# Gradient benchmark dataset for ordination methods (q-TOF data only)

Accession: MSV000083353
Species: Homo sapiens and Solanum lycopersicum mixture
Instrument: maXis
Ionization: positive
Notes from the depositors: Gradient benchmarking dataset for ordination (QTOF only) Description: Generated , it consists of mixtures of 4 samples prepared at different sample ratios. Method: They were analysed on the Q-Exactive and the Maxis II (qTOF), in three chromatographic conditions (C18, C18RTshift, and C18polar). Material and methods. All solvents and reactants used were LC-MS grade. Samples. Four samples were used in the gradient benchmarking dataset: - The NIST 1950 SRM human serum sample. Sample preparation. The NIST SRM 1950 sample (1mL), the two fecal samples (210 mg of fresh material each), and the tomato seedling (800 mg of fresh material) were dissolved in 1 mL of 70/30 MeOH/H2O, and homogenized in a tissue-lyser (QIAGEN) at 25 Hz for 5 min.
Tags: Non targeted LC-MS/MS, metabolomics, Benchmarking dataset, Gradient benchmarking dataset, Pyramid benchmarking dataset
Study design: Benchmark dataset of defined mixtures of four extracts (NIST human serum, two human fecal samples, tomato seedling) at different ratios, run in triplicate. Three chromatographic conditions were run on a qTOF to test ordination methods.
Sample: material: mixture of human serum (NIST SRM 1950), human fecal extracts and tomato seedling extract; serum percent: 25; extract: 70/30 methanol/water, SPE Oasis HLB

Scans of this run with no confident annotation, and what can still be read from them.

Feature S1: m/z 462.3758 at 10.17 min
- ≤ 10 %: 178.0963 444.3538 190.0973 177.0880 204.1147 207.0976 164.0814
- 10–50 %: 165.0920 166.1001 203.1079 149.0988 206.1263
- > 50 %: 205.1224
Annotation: Tentative formulas, best first: C25H53NO4P+ (score 0.10, explains 42%).

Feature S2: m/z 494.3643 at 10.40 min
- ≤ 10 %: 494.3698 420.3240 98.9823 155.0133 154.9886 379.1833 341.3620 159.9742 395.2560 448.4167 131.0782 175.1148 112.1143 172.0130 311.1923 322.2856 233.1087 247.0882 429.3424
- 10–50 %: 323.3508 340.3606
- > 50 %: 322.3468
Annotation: Probably LPE O-20:1, C25H52NO6P, as [M+H]+.
Peaks:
  154.9886: C6H4O3P+
  322.3468: C22H44N+
  395.2560: C19H40O6P+ (C6H13N lost)
  420.3240: C22H47NO4P+ (C3H6O2 lost)

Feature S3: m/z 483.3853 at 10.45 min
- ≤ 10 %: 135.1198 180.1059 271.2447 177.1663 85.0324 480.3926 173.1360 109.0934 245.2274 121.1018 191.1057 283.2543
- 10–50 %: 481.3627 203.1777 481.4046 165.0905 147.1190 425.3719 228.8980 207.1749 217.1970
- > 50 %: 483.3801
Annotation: By mass alone: 121.1018 C9H13+.

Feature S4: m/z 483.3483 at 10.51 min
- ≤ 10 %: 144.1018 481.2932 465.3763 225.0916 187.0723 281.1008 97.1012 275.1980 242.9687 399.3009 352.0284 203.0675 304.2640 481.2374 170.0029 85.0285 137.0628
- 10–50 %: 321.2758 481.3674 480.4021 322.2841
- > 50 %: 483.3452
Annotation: By mass alone: 97.1012 C7H13+, 85.0285 C4H5O2+.

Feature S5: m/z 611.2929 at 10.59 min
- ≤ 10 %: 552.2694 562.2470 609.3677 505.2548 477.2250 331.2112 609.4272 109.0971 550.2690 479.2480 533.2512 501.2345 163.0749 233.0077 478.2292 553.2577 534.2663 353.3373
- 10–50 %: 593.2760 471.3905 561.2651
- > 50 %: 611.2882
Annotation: Mass differences fit H2O to 593.2760, C5H8O4 to 479.2480.

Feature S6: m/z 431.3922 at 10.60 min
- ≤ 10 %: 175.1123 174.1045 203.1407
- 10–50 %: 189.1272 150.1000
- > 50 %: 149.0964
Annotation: Tentatively alpha-Tocopherol, Cc1c(C)c2c(c(C)c1O)CCC(C)(CCCC(C)CCCC(C)CCCC(C)C)O2 or a related isomer (C29H50O2, [M+H]+).
Peaks:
  149.0964: C10H13O+
  175.1123: C12H15O+
  189.1272: C13H17O+
Chance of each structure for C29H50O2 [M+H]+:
  alpha-Tocopherol, Cc1c(C)c2c(c(C)c1O)CCC(C)(CCCC(C)CCCC(C)CCCC(C)C)O2 6%
  Cc1cc(C)c2c(c1C)OC(C)(CCCC(C)CCCC(C)CCCC(C)C)C(O)C2 6%
  Cc1cc(C)c2c(c1C)OC(C)(CCCC(C)CCCC(C)CCCC(C)CO)CC2 (in silico) 6%
  Cc1c(C)c2c(c(C)c1O)CC(C)(CCCC(C)CCCC(C)CCCC(C)C)OC2 4%
  none of these 78%

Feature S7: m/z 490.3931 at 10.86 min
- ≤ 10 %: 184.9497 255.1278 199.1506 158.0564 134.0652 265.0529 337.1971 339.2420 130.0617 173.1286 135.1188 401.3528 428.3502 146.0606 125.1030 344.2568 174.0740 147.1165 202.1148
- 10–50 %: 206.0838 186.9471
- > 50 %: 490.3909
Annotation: Tentative composition C30H52NO4+.

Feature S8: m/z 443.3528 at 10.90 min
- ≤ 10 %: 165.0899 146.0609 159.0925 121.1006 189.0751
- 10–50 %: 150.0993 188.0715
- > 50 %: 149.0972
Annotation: Tentative composition C29H47O3+. A better scan would help confirm this.

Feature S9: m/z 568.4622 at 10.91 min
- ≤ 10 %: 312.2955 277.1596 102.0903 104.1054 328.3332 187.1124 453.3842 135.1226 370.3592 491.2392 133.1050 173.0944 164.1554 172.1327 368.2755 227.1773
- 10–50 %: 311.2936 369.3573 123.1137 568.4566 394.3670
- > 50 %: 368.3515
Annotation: Ion C33H62NO6+, likely [M+H]+ of C33H61NO6; structure open.
Peaks:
  172.1327: C9H18NO2+
  187.1124: C13H15O+
  277.1596: C20H21O+
  311.2936: C20H39O2+
  368.3515: C23H46NO2+
  394.3670: C25H48NO2+
  568.4566: precursor
Chance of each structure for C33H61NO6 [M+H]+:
  CCCCCCCCCCCCCCCCCC(=O)OCCN1C(C)(C)CC(OC(=O)CCC(=O)O)CC1(C)C (in silico) 21%
  none of these 79%

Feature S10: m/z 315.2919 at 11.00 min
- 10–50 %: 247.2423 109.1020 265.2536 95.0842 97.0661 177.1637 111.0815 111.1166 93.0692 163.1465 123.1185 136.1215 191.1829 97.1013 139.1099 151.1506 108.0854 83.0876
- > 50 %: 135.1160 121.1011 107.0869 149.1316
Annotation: Tentative composition C19H39O3+. Another ion of the same compound would help confirm this.
Peaks:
  93.0692: C7H9+
  97.1013: C7H13+
  109.1020: C8H13+
  111.1166: C8H15+
  121.1011: C9H13+
  135.1160: C10H15+
  149.1316: C11H17+
  247.2423: C18H31+ (CH8O3 lost)
  265.2536: C18H33O+ (CH6O2 lost)

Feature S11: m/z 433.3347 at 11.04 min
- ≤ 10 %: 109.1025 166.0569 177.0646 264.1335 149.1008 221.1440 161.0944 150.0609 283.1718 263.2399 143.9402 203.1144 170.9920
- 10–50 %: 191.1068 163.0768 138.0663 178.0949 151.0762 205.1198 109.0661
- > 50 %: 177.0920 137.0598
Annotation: Ion C27H45O4+, likely [M+H]+ of C27H44O4; structure open.

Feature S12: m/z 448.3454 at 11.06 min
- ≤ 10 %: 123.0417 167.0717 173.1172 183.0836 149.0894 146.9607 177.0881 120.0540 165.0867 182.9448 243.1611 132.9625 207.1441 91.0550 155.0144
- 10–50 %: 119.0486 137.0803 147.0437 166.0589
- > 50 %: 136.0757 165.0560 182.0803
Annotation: Composition C27H46NO4+; not identified further. A better scan would help confirm this.
Peaks:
  91.0550: C7H7+
  119.0486: C8H7O+
  136.0757: C8H10NO+
  147.0437: C9H7O2+
  173.1172: C9H17O3+
  182.0803: C9H12NO3+

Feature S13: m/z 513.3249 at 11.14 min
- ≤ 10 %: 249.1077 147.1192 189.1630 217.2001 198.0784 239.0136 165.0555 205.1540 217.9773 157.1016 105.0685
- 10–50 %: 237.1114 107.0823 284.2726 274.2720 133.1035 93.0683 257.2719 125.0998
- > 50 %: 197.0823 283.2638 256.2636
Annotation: By mass alone: 157.1016 C12H13+.

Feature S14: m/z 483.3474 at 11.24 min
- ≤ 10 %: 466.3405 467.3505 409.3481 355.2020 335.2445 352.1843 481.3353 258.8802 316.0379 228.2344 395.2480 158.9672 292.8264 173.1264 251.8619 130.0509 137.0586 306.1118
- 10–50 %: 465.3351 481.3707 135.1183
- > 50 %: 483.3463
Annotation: Tentative composition C29H48NaO4+.

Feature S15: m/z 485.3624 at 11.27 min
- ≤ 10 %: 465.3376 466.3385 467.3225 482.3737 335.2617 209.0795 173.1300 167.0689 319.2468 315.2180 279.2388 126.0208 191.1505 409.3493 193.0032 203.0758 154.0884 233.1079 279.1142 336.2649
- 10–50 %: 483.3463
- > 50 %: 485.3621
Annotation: Composition C29H50NaO4+; not identified further. Another ion of the same compound would help confirm this.

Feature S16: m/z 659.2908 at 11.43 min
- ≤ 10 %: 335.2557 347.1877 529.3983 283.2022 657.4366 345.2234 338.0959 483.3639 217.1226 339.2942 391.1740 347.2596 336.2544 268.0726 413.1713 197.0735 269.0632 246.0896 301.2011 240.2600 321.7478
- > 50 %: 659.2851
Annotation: Tentative composition C37H40N4NaO6+. A better scan would help confirm this.

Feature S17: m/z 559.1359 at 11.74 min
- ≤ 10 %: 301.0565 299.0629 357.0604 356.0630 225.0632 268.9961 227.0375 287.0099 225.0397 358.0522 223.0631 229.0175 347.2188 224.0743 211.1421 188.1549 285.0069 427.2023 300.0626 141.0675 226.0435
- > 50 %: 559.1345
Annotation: Unassigned.

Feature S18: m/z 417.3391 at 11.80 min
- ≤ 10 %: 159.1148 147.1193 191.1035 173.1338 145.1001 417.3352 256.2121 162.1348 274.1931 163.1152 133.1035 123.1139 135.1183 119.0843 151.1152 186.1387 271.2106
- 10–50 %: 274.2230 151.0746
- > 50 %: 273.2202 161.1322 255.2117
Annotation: Tentatively Tigogenin, CC1CCC2(OC1)OC1CC3C4CCC5CC(O)CCC5(C)C4CCC3(C)C1C2C or a related isomer (C27H44O3, [M+H]+). A better scan would help confirm this.
Peaks:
  151.0746: C9H11O2+
  161.1322: C12H17+
  255.2117: C19H27+
  273.2202: C19H29O+
  417.3352: precursor
Chance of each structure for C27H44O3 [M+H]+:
  Tigogenin, CC1CCC2(OC1)OC1CC3C4CCC5CC(O)CCC5(C)C4CCC3(C)C1C2C 34%
  CC1CCC2(OC1)OC1CC3C4CCC5CCC(O)CC5(C)C4CCC3(C)C1C2C 19%
  CC1CCC2(OC1)OC1CC3C4CCC5CCCCC5(C)C4CC(O)C3(C)C1C2C 6%
  CC1=C(CCC(C)CO)OC2CC3C4CCC5CC(O)CCC5(C)C4CCC3(C)C12 5%
  none of these 36%

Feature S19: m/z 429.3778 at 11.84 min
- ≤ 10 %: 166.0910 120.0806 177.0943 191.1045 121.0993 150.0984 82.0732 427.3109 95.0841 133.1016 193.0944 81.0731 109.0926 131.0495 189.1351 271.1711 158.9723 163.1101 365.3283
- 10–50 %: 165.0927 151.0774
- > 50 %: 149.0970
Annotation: Tentative composition C29H49O2+. A better scan would help confirm this.
Peaks:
  133.1016: C10H13+
  149.0970: C10H13O+

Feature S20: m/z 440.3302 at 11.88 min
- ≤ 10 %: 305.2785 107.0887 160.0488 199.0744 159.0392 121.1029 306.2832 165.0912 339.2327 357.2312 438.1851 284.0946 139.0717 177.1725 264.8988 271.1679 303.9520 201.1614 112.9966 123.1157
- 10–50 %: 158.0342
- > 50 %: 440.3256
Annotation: Tentative composition C27H42N3O2+.
Peaks:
  165.0912: C10H13O2+
  339.2327: C23H31O2+
  440.3256: precursor
Chance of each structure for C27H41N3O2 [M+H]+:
  CCC1(O)CCC2C(CCC3C2CCC2(C)C3CCC2C(C)(O)Cn2cc(C#N)cn2)C1 5%
  CC1CC2C(CCC3C2CCC2(C)C3CCC2C(C)(O)Cn2cc(C#N)cn2)CC1(C)O 5%
  none of these 90%

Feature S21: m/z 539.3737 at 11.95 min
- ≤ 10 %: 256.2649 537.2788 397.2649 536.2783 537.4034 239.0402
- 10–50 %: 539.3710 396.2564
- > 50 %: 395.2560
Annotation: Ion C32H52NaO5+, likely [M+Na]+ of C32H52O5; structure open.
Peaks:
  395.2560: C24H36NaO3+
  539.3710: precursor
Chance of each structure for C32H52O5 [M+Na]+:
  CCCCCCCC(=O)OC1CCC2(C)C(CCC3C2CC(=O)C2(C)C(C(C)CCC(=O)O)CCC32)C1 (in silico) 15%
  none of these 85%

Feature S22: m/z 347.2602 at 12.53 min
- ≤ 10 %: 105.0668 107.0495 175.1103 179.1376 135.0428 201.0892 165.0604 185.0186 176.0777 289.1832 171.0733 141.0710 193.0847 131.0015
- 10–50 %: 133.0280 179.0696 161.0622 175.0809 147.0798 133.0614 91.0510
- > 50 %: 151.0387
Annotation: Tentative formulas, best first: C22H35O3+ (score 0.52, explains 38%). If C22H35O3+: fragment formulas: 179.0696 C10H11O3+, 151.0387 C8H7O3+, 147.0798 C10H11O+, 133.0280 C8H5O2+, 107.0495 C7H7O+. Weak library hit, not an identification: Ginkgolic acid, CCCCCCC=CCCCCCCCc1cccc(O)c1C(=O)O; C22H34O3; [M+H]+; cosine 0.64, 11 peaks.
